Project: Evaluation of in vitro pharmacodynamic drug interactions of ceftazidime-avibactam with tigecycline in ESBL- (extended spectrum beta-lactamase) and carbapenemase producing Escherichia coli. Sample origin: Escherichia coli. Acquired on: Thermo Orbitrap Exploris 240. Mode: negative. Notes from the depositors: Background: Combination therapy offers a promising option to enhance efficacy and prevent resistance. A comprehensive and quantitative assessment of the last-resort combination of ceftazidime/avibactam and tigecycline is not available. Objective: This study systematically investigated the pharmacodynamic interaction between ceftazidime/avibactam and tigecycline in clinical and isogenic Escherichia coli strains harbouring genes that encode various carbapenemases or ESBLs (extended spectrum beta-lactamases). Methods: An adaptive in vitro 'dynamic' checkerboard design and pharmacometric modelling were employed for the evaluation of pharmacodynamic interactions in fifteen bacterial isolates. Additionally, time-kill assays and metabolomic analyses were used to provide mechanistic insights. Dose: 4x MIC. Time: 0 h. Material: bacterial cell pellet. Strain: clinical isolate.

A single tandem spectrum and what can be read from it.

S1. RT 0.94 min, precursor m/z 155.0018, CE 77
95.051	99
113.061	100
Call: Ion formula probably C3H7O5S-. A better scan would help confirm this. Much of the strong signal is not assigned to this ion.
